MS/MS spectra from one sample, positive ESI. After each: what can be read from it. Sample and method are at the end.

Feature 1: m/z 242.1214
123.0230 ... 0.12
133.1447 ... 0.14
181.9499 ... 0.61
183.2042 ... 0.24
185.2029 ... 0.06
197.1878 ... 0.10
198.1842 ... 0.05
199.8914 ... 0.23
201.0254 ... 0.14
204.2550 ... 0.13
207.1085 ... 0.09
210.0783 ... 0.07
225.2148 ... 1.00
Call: Best ion formula, uncertain: C12H20NO2S+. This scan alone may not settle the call. Much of the strong signal is not assigned to this ion. Eluted at 1.9 min.

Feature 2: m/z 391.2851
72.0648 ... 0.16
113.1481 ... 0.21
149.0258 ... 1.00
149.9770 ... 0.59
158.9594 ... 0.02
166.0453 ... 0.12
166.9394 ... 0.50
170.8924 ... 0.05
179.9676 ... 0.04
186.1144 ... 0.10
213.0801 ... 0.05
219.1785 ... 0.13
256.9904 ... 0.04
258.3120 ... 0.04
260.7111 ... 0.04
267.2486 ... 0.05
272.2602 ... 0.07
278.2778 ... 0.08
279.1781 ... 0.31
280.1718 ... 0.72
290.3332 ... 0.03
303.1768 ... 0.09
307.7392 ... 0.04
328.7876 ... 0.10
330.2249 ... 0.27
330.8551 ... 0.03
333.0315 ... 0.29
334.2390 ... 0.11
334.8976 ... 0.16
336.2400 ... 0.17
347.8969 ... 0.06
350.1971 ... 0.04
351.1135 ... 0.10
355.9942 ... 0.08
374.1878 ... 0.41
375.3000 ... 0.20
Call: Best ion formula, uncertain: C24H39O4+. This scan alone may not settle the call. Much of the strong signal is not assigned to this ion. Eluted at 1.9 min.

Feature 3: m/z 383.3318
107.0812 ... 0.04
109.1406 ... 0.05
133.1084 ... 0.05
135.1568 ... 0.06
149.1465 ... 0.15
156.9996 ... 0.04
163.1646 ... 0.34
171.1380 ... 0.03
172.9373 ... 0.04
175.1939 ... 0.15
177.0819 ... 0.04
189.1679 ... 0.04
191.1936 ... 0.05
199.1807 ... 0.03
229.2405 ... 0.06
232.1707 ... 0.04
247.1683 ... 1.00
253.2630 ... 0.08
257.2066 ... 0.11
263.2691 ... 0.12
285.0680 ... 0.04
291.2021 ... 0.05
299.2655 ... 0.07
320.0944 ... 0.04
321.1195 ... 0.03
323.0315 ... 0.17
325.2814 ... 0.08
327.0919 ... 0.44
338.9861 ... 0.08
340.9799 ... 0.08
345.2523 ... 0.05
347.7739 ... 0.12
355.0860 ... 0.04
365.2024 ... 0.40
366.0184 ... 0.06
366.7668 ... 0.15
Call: Best ion formula, uncertain: C27H43O+. This scan alone may not settle the call. Much of the strong signal is not assigned to this ion. Eluted at 2.0 min.

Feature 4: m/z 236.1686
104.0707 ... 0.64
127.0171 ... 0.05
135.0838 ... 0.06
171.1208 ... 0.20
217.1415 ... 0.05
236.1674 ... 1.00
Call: Low-mass fragments fit 104.0707 C4H10NO2+. Formula candidates: C11H26NO2S+ (77% of fragment height). Eluted at 2.0 min.

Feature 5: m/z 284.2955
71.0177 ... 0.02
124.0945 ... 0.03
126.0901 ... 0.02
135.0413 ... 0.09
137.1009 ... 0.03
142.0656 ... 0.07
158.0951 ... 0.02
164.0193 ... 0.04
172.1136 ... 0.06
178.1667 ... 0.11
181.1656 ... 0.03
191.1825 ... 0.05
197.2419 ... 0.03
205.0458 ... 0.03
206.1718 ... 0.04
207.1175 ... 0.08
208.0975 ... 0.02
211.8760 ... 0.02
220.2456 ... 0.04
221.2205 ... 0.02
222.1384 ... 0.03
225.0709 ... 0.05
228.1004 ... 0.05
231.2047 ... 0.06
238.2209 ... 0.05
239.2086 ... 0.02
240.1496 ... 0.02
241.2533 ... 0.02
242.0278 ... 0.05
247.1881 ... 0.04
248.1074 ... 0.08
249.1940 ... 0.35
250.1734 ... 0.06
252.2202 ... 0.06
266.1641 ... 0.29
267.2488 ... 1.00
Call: Best ion formula, uncertain: C18H38NO+. Much of the strong signal is not assigned to this ion. Eluted at 2.0 min.

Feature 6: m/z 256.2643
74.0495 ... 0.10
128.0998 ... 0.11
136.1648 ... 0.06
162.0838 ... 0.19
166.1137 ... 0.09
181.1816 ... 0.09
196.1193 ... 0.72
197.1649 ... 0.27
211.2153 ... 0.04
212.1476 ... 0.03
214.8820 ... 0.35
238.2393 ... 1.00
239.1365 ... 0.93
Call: Best ion formula, uncertain: C16H34NO+. This scan alone may not settle the call. Much of the strong signal is not assigned to this ion. Eluted at 2.0 min.

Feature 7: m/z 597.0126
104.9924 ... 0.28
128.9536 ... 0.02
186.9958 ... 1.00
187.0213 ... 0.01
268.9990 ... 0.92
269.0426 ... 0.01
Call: Probably not a sample metabolite as such: salt cluster ion, C14H21O14Na8+. (p = 0.94). Eluted at 2.6 min.

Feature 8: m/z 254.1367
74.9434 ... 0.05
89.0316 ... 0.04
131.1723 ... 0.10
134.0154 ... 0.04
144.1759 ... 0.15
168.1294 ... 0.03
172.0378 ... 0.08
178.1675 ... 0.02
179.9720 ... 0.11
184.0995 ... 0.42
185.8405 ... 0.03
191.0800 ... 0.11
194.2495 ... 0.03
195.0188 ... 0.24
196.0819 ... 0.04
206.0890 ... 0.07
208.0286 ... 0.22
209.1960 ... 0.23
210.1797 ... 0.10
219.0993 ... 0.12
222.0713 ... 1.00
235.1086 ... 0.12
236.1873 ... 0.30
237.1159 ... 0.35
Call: Best ion formula, uncertain: C11H21NNaO4+. This ion alone may not settle the call. Much of the strong signal is not assigned to this ion. Eluted at 2.7 min.

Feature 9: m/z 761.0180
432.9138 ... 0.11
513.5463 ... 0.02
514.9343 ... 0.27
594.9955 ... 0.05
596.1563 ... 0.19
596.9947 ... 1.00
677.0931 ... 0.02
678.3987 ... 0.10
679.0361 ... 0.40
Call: Probably not a sample metabolite as such: salt cluster ion, C18H27O18Na10+. This scan alone may not settle the call. (p = 0.84). Eluted at 2.8 min.

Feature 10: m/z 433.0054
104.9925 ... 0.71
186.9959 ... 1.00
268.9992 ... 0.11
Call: Probably not a sample metabolite as such: salt cluster ion, C10H15O10Na6+. (p = 0.87). Eluted at 2.8 min.

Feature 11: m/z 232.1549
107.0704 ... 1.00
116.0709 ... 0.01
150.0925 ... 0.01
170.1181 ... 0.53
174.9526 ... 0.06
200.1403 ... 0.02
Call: Best ion formula, uncertain: C11H22NO4+. (p = 0.64). Eluted at 2.8 min.
Fragment ions: 107.0704 C4H11O3+; 170.1181 C9H16NO2+ (C2H6O2 lost)

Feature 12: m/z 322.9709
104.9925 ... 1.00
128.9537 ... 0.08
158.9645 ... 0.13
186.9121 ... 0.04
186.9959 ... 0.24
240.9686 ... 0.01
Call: Probably not a sample metabolite as such: salt cluster ion, C6H6O6F3Na4+. (p = 0.72). Eluted at 2.9 min.

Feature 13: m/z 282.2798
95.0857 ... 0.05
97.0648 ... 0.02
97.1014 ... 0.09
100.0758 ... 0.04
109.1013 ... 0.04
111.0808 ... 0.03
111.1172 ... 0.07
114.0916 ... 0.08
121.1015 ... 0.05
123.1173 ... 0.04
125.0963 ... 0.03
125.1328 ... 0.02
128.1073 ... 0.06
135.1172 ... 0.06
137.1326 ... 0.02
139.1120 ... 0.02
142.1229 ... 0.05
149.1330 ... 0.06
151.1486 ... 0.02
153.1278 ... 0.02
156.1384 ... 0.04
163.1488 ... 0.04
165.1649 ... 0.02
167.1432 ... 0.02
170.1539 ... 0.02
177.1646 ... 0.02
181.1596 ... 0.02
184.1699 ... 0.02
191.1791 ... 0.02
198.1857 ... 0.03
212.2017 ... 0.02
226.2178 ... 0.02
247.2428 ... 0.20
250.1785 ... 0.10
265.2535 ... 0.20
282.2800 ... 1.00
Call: Tentatively the lipid FA 18:1 amide (C18H35NO, [M+H]+). (p = 0.60). Eluted at 2.9 min.
Fragment ions: 95.0857 C7H11+; 97.0648 C6H9O+; 97.1014 C7H13+; 100.0758 C5H10NO+; 109.1013 C8H13+; 111.0808 C7H11O+; 111.1172 C8H15+; 114.0916 C6H12NO+; 121.1015 C9H13+; 123.1173 C9H15+; 125.0963 C8H13O+; 125.1328 C9H17+; 128.1073 C7H14NO+; 135.1172 C10H15+; 137.1326 C10H17+; 139.1120 C9H15O+; 142.1229 C8H16NO+; 149.1330 C11H17+; 151.1486 C11H19+; 153.1278 C10H17O+; 156.1384 C9H18NO+; 165.1649 C12H21+; 167.1432 C11H19O+; 170.1539 C10H20NO+; 181.1596 C12H21O+; 184.1699 C11H22NO+ (C7H14 lost); 198.1857 C12H24NO+ (C6H12 lost); 212.2017 C13H26NO+ (C5H10 lost); 226.2178 C14H28NO+ (C4H8 lost); 247.2428 C18H31+ (H2O + NH3 lost); 265.2535 C18H33O+ (NH3 lost); 282.2800 C18H36NO+ precursor

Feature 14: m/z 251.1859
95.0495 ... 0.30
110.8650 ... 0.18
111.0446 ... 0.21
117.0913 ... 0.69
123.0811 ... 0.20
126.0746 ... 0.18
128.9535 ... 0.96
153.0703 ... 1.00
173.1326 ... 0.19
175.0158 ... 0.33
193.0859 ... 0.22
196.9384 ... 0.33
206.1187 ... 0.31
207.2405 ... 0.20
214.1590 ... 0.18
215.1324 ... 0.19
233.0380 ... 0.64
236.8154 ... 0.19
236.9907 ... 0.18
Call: Low-mass fragments fit 117.0913 C6H13O2+. Eluted at 2.9 min.

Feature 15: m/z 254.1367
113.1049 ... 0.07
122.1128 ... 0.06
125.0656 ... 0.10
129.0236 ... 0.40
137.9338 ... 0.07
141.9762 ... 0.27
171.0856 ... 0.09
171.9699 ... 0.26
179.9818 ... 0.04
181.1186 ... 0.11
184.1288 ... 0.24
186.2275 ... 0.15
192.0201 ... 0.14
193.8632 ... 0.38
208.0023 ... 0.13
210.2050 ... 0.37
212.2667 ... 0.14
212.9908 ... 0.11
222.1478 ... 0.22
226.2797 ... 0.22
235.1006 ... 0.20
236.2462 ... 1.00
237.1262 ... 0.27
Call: Best ion formula, uncertain: C11H21NNaO4+. This ion alone may not settle the call. Much of the strong signal is not assigned to this ion. Eluted at 3.0 min.

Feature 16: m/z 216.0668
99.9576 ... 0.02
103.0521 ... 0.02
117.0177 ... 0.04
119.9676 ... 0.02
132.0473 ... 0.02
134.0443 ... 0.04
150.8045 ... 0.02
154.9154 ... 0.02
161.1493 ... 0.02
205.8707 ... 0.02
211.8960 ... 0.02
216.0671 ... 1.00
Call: Composition C7H15NNaO3S+; not identified further. This scan alone may not settle the call. Eluted at 3.0 min.

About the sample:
Organism or sample type: Homo sapiens
Acquired on: LTQ Orbitrap Velos
Strain: HEK293T-ACE2
Material: cells
Treatment: mock infection
Title: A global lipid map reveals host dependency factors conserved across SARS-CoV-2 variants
